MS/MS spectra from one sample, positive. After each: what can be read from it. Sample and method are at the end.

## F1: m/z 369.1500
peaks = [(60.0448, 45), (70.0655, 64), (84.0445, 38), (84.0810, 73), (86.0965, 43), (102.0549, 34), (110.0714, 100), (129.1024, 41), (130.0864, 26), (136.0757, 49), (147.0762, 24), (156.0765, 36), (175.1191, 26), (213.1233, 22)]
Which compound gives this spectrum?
Fragments with one fitting formula: 156.0765 C6H10N3O2+, 147.0762 C5H11N2O3+, 136.0757 C8H10NO+, 130.0864 C6H12NO2+, 129.1024 C6H13N2O+, 110.0714 C5H8N3+, 102.0549 C4H8NO2+, 86.0965 C5H12N+, 84.0810 C5H10N+, 84.0445 C4H6NO+, 70.0655 C4H8N+, 60.0448 C2H6NO+. Commonly read as 136.0757 (tyrosine immonium), 110.0714 (histidine immonium), 86.0965 (leucine or isoleucine immonium), though other structures fit. Formula: undetermined. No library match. RT 23 s.

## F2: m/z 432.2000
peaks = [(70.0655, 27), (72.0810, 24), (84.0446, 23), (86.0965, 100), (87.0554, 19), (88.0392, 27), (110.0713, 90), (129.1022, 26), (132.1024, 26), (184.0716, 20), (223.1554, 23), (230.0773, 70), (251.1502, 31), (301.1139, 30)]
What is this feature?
Fragments with one fitting formula: 132.1024 C6H14NO2+, 129.1022 C6H13N2O+, 110.0713 C5H8N3+, 88.0392 C3H6NO2+, 87.0554 C3H7N2O+, 86.0965 C5H12N+, 84.0446 C4H6NO+, 72.0810 C4H10N+, 70.0655 C4H8N+. Commonly read as 110.0713 (histidine immonium), 84.0446 (glutamate or glutamine fragment), 70.0655 (proline immonium), though other structures fit. Formula: undetermined. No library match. RT 50 s.

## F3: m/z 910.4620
peaks = [(60.0558, 9), (70.0655, 31, "C4H8N+"), (72.0810, 56, "C4H10N+"), (86.0967, 7, "C5H12N+"), (112.0872, 12, "C5H10N3+"), (116.0712, 9, "C5H10NO2+"), (120.0810, 12, "C8H10N+"), (158.0929, 9, "C6H12N3O2+"), (173.0929, 8, "C7H13N2O3+"), (175.1191, 35, "C6H15N4O2+"), (185.0920, 10, "C8H13N2O3+"), (207.1131, 100, "C11H15N2O2+"), (235.1073, 37, "C12H15N2O3+"), (651.4559, 7)]
Annotation?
Likely formula C39H63N11O14 ([M+H]+, ion C39H64N11O14+). Class: Polypeptides. Estimated probability 0.83. RT 134 s.

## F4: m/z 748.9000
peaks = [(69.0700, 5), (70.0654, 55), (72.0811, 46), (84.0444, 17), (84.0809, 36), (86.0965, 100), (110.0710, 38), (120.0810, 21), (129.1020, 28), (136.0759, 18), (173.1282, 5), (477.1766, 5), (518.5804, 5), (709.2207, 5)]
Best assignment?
Fragments with one fitting formula: 136.0759 C8H10NO+, 129.1020 C6H13N2O+, 120.0810 C8H10N+, 110.0710 C5H8N3+, 86.0965 C5H12N+, 84.0809 C5H10N+, 84.0444 C4H6NO+, 72.0811 C4H10N+, 70.0654 C4H8N+, 69.0700 C5H9+. Commonly read as 136.0759 (tyrosine immonium), 120.0810 (phenylalanine immonium), 110.0710 (histidine immonium), though other structures fit. Formula: undetermined. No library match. RT 259 s.

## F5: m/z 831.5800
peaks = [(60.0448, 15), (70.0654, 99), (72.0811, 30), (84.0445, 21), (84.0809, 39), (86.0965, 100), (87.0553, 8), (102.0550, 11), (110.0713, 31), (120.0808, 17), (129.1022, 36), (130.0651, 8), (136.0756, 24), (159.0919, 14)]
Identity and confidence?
Fragments with one fitting formula: 159.0919 C10H11N2+, 136.0756 C8H10NO+, 130.0651 C9H8N+, 129.1022 C6H13N2O+, 120.0808 C8H10N+, 110.0713 C5H8N3+, 102.0550 C4H8NO2+, 87.0553 C3H7N2O+, 86.0965 C5H12N+, 84.0809 C5H10N+, 84.0445 C4H6NO+, 72.0811 C4H10N+, 70.0654 C4H8N+, 60.0448 C2H6NO+. Commonly read as 136.0756 (tyrosine immonium), 120.0808 (phenylalanine immonium), 110.0713 (histidine immonium), though other structures fit. Formula: undetermined. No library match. RT 270 s.

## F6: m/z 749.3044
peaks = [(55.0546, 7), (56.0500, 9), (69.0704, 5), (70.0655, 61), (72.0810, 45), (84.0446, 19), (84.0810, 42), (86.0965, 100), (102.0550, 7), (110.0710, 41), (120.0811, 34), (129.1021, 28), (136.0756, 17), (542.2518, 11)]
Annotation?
Fragments with one fitting formula: 136.0756 C8H10NO+, 129.1021 C6H13N2O+, 120.0811 C8H10N+, 110.0710 C5H8N3+, 102.0550 C4H8NO2+, 86.0965 C5H12N+, 84.0810 C5H10N+, 84.0446 C4H6NO+, 72.0810 C4H10N+, 70.0655 C4H8N+, 69.0704 C5H9+, 56.0500 C3H6N+, 55.0546 C4H7+. Commonly read as 136.0756 (tyrosine immonium), 120.0811 (phenylalanine immonium), 110.0710 (histidine immonium), though other structures fit. Formula candidates: C26H49N6O19+ (90% of fragment height). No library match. RT 280 s.

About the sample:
Sample origin: Mus musculus
MS platform: Q Exactive
Material: colon
Method: reverse phase C18, positive ESI, Q Exactive
Extract: methanol-water (1:1)
Study: ABX 3D Mouse Plates 1-16
